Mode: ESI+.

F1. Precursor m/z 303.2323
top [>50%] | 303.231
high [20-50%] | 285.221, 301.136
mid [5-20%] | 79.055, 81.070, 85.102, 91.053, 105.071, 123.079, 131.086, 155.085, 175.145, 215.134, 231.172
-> Ion formula probably C20H31O2+. RT = 502 s

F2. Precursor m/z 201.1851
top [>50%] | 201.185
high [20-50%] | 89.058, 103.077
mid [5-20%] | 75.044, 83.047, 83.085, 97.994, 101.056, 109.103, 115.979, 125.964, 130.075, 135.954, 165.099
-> Ion formula probably C12H25O2+. RT = 502 s

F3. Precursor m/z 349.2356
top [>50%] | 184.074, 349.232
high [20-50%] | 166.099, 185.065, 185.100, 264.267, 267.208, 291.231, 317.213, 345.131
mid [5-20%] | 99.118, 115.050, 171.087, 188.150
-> Low-mass fragments fit 171.087 C6H11N4O2+, 115.050 C4H7N2O2+. RT = 502 s

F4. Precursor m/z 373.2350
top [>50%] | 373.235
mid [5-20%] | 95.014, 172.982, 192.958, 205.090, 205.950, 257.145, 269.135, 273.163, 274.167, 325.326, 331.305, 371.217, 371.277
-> Ion formula probably C21H34NaO4+. This scan alone may not settle the call. RT = 503 s

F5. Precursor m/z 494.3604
top [>50%] | 494.360 [C25H53NO6P+ (precursor)]
high [20-50%] | 104.106 [C5H14NO+], 184.073 [C5H15NO4P+]
mid [5-20%] | 86.097 [C5H12N+], 124.998, 166.066, 181.027, 240.101
low [<5%] | 86.058, 137.101, 149.128, 293.173, 301.186, 491.332
-> Tentatively the lipid LPC O-17:1 (C25H52NO6P, [M+H]+). This scan alone may not settle the call. (p = 0.54). RT = 504 s

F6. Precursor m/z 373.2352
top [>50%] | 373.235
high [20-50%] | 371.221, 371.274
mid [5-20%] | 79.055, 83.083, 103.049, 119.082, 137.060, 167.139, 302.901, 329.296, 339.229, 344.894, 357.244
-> Ion formula probably C21H34NaO4+. This scan alone may not settle the call. RT = 506 s

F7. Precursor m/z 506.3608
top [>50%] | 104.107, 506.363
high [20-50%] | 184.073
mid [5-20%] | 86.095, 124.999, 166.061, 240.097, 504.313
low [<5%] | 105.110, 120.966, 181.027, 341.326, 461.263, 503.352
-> Low-mass fragments fit 104.107 C5H14NO+. Commonly read as 104.107 (choline), though other structures fit. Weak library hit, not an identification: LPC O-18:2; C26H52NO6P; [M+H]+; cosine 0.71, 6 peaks. RT = 506 s

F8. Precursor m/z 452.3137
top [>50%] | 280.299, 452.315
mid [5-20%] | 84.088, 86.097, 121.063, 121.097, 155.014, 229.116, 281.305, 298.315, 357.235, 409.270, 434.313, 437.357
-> Ion formula probably C22H47NO6P+. This scan alone may not settle the call. RT = 506 s

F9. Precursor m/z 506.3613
top [>50%] | 104.108 [C5H14NO+], 506.361 [C26H53NO6P+ (precursor)]
high [20-50%] | 184.073 [C5H15NO4P+]
mid [5-20%] | 86.097 [C5H12N+], 97.066, 125.000 [C2H6O4P+], 166.062 [C5H13NO3P+], 240.101, 471.348, 504.308
low [<5%] | 105.109, 181.026 [C5H10O5P+], 341.311, 503.333
-> Probably LPC O-18:2, C26H52NO6P, as [M+H]+. This scan alone may not settle the call. (p = 0.82). RT = 507 s

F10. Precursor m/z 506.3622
top [>50%] | 104.107 [C5H14NO+], 184.075 [C12H10NO+], 506.358 [C26H53NO6P+ (precursor)]
high [20-50%] | 86.096 [C5H12N+], 240.099 [C8H19NO5P+]
mid [5-20%] | 166.065 [C12H8N+], 180.970, 184.122, 185.076, 247.246, 329.156, 474.324, 485.307, 492.358
-> Probably LPC O-18:2, C26H52NO6P, as [M+H]+. This scan alone may not settle the call. (p = 0.75). RT = 509 s

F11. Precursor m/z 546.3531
top [>50%] | 146.981 [C2H5NaO4P+], 546.354 [C26H54NNaO7P+ (precursor)]
high [20-50%] | 184.072 [C9H12O4+•], 341.305 [C21H41O3+], 487.282
mid [5-20%] | 86.096 [C5H12N+], 104.105, 240.101, 342.304, 488.283, 489.297, 543.344, 543.841, 544.345
-> Tentatively the lipid LPC 18:0 or its isomer PC O-18:0 (C26H54NO7P, [M+Na]+). This scan alone may not settle the call. (p = 0.52). RT = 510 s

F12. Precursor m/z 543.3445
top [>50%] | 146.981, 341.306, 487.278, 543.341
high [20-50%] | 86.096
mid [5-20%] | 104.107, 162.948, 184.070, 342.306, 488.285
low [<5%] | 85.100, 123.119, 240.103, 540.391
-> Low-mass fragments fit 104.107 C5H14NO+, 86.096 C5H12N+. Commonly read as 104.107 (choline), though other structures fit. RT = 512 s

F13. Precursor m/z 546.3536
top [>50%] | 546.353 [C26H54NNaO7P+ (precursor)]
high [20-50%] | 146.982 [C2H5NaO4P+], 341.307 [C24H39N+•], 487.281
mid [5-20%] | 86.096 [C5H12N+], 184.072, 342.307, 488.279, 543.346, 543.848
low [<5%] | 104.108, 137.134, 240.104, 544.346
-> Probably LPC 18:0, C26H54NO7P, as [M+Na]+. (p = 0.75). RT = 513 s

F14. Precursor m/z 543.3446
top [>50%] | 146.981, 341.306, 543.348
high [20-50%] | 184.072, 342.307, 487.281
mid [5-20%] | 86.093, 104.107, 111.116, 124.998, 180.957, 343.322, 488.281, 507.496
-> Losses from the precursor: C4H8 to 487.281. Low-mass fragments fit 111.116 C8H15+, 104.107 C5H14NO+. RT = 513 s

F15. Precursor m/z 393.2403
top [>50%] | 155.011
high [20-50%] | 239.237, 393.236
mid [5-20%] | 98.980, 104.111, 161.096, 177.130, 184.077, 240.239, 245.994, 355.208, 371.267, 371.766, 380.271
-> Ion formula probably C19H38O6P+. This scan alone may not settle the call. RT = 514 s

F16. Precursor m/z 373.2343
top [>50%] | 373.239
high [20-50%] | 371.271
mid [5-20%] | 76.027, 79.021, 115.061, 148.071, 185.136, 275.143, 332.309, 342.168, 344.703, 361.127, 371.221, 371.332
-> Unassigned. RT = 514 s

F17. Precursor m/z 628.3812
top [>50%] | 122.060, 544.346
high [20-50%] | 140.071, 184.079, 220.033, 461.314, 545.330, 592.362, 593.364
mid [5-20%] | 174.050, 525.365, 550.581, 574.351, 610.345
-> Ion formula probably C29H59NO11P+. Another ion of the same compound would help confirm this. RT = 515 s

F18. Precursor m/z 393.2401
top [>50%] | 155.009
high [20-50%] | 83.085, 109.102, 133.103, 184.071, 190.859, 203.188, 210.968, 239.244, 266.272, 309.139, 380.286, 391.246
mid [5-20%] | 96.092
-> Ion formula probably C19H38O6P+. This scan alone may not settle the call. Much of the strong signal is not assigned to this ion. RT = 516 s

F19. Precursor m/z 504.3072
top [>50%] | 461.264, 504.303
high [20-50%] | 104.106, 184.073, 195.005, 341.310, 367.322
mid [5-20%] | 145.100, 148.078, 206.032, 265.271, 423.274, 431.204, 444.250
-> Composition C23H48NNaO7P+; not identified further. This scan alone may not settle the call. RT = 517 s

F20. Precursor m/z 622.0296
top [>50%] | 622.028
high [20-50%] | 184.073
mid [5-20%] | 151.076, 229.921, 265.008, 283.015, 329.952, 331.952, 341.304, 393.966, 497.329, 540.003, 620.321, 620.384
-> Unknown. RT = 517 s

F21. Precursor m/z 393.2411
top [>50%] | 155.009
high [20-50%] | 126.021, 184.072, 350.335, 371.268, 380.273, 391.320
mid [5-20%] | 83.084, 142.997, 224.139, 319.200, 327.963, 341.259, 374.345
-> Ion formula probably C19H38O6P+. This scan alone may not settle the call. Much of the strong signal is not assigned to this ion. RT = 517 s

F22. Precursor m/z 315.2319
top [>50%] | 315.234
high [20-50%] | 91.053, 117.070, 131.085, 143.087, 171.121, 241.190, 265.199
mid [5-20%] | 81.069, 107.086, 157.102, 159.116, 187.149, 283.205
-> Losses from the precursor: CH4O to 283.205. Low-mass fragments fit 131.085 C10H11+. RT = 518 s

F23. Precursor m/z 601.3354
top [>50%] | 341.305 [C21H41O3+]
high [20-50%] | 342.309
mid [5-20%] | 95.085 [C7H11+], 104.108, 155.010 [C3H8O5P+], 267.267 [C18H35O+], 421.276, 565.309, 583.321 [C27H52O11P+ (loss of H2O)]
low [<5%] | 85.100, 299.147, 335.075, 487.279, 565.250
-> Tentatively the lipid LPI 18:0 (C27H53O12P, [M+H]+). (p = 0.51). RT = 518 s

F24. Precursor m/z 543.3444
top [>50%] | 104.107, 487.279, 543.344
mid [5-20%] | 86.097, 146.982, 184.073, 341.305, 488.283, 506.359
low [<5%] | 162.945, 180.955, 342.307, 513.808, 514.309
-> Low-mass fragments fit 104.107 C5H14NO+, 86.097 C5H12N+. Commonly read as 104.107 (choline), though other structures fit. RT = 519 s

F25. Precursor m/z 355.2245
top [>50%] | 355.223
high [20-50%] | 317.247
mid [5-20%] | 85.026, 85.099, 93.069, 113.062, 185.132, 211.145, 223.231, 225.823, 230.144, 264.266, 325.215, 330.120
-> Not annotated. RT = 520 s

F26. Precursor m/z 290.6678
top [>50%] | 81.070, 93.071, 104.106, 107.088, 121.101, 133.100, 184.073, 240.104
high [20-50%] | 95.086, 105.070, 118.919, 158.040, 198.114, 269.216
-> Low-mass fragments fit 81.070 C6H9+. RT = 521 s

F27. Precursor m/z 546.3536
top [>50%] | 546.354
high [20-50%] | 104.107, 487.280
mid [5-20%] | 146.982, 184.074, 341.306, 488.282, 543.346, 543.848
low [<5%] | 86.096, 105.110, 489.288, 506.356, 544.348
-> Tentatively the lipid LPC 18:0 (C26H54NO7P, [M+Na]+). RT = 524 s

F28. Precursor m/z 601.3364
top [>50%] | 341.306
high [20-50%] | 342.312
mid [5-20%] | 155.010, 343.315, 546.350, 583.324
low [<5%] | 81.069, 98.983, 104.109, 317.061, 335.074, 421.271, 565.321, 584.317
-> Composition C27H54O12P+; not identified further. RT = 524 s

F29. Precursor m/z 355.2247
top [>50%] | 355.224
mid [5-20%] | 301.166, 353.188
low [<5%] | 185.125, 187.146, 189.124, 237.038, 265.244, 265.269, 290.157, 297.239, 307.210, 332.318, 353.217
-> Ion formula probably C21H32NaO3+. This scan alone may not settle the call. RT = 526 s

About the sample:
Organism or sample type: Homo sapiens
Instrument: maXis 4G
Study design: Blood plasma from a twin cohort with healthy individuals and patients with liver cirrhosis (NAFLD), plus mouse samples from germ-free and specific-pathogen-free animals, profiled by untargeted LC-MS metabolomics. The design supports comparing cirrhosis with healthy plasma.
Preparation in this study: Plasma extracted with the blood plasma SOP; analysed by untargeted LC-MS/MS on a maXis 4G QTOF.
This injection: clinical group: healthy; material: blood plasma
Study: Nobel twin study blood plasma
MassIVE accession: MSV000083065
